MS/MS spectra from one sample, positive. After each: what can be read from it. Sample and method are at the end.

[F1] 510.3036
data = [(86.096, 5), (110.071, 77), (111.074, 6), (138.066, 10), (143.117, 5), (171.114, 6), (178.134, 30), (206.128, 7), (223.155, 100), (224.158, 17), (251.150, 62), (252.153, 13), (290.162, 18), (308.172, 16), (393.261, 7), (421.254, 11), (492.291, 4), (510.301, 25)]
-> Tentatively CC(C)CC(NC(=O)CNC(=O)C(CC(C)C)NC(=O)C(N)Cc1cnc[nH]1)C(=O)NC(C)C(=O)O or a related isomer (C23H39N7O6, [M+H]+). Class: Polypeptides. Confidence 0.52. Eluted at 3.2 min.
Peaks:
  86.096 = C5H12N+
  110.071 = C5H8N3+
  138.066 = C6H8N3O+
  143.117 = C7H15N2O+
  171.114 = C8H15N2O2+
  178.134 = C10H16N3+
  223.155 = C11H19N4O+
  251.150 = C12H19N4O2+
  308.172 = C14H22N5O3+
  393.261 = C19H33N6O3+
  421.254 = C20H33N6O4+ (loss of C3H7NO2)
  492.291 = C23H38N7O5+ (loss of H2O)
  510.301 = C23H40N7O6+ precursor
Candidates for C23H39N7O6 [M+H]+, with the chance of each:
  CC(C)CC(NC(=O)CNC(=O)C(CC(C)C)NC(=O)C(N)Cc1cnc[nH]1)C(=O)NC(C)C(=O)O 32%
  CCC(C)C(NC(=O)C(N)Cc1cnc[nH]1)C(=O)NCC(=O)NC(CC(C)C)C(=O)NC(C)C(=O)O (in silico) 3%
  something else 65%

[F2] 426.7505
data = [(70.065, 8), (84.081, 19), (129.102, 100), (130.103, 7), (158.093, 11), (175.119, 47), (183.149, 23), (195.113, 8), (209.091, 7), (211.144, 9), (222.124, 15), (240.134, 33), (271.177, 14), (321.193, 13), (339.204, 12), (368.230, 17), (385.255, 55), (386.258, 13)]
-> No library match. No formula scored well. Small ions: 129.102 C6H13N2O+, 84.081 C5H10N+, 70.065 C4H8N+. Possible markers: 84.081 (lysine or pipecolate immonium). Eluted at 3.2 min.

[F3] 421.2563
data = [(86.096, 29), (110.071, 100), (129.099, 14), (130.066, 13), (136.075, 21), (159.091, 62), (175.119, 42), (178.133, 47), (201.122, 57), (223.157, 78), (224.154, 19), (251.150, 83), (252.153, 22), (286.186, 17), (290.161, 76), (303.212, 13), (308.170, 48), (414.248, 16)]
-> Ion formula probably C20H33N6O4+. This ion alone may not settle the call. Confidence 0.63. Eluted at 3.2 min.
Peaks:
  86.096 = C5H12N+
  110.071 = C5H8N3+
  130.066 = C9H8N+
  136.075 = C8H10NO+
  159.091 = C10H11N2+
  175.119 = C6H15N4O2+
  223.157 = C13H21NO2+•
  251.150 = C12H19N4O2+
  286.186 = C12H24N5O3+
  290.161 = C14H20N5O2+
  303.212 = C12H27N6O3+

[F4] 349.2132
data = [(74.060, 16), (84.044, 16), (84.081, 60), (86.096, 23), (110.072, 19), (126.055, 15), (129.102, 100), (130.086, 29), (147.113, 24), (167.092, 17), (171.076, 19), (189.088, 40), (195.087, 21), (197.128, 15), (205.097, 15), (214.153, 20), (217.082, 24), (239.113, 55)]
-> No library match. No formula scored well. Small ions: 171.076 C7H11N2O3+, 147.113 C6H15N2O2+, 126.055 C6H8NO2+, 86.096 C5H12N+, 84.081 C5H10N+, 84.044 C4H6NO+, 74.060 C3H8NO+. Possible markers: 86.096 (leucine or isoleucine immonium), 84.081 (lysine or pipecolate immonium), 84.044 (glutamate or glutamine fragment). Eluted at 3.2 min.

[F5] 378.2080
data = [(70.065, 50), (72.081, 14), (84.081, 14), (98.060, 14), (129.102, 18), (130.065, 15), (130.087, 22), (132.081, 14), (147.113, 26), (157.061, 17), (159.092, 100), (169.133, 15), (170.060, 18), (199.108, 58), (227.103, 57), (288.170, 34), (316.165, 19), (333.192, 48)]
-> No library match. No formula scored well. Small ions: 159.092 C10H11N2+, 157.061 C6H9N2O3+, 147.113 C6H15N2O2+, 132.081 C9H10N+, 130.087 C6H12NO2+, 130.065 C9H8N+, 129.102 C6H13N2O+, 98.060 C5H8NO+, 84.081 C5H10N+, 72.081 C4H10N+, 70.065 C4H8N+. Possible markers: 159.092 (tryptophan immonium), 130.065 (indole methylene), 70.065 (proline immonium). Eluted at 3.2 min.

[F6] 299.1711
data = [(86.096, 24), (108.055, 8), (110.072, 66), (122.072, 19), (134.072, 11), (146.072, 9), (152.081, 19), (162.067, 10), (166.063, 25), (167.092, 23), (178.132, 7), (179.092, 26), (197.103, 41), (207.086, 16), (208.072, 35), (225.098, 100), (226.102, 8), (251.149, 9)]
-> Ion formula probably C13H23N4O4+. Confidence 0.75. Eluted at 3.3 min.
Peaks:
  86.096 = C5H12N+
  108.055 = C5H6N3+
  110.072 = C5H8N3+
  122.072 = C6H8N3+
  134.072 = C7H8N3+
  146.072 = C8H8N3+
  162.067 = C8H8N3O+
  166.063 = C9H10O3+•
  167.092 = C7H11N4O+
  179.092 = C8H11N4O+
  197.103 = C8H13N4O2+
  208.072 = C11H12O4+•
  225.098 = C9H13N4O3+ (loss of C4H10O)

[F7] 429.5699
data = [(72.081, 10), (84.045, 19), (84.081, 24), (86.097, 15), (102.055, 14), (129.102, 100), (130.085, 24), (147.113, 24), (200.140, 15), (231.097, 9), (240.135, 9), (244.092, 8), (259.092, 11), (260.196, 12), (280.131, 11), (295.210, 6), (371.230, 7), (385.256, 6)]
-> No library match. No formula scored well. Small ions: 147.113 C6H15N2O2+, 102.055 C4H8NO2+, 86.097 C5H12N+, 84.081 C5H10N+, 84.045 C4H6NO+, 72.081 C4H10N+. Possible markers: 84.081 (lysine or pipecolate immonium), 84.045 (glutamate or glutamine fragment). Eluted at 3.3 min.

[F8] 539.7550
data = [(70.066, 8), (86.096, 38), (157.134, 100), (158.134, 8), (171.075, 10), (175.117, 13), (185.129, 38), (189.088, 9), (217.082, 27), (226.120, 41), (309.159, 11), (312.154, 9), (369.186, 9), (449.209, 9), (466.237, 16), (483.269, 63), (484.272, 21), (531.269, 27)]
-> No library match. No formula scored well. Small ions: 157.134 C8H17N2O+, 86.096 C5H12N+. Possible markers: 86.096 (leucine or isoleucine immonium). Eluted at 3.3 min.

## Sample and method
Source: Homo sapiens
Instrument: maXis
Sample metadata: clinical group: HIV infection; extract: ethanol-water (9:1); method: C18 reverse phase, positive ESI, Bruker maXis Impact HD; material: blood plasma
Dataset: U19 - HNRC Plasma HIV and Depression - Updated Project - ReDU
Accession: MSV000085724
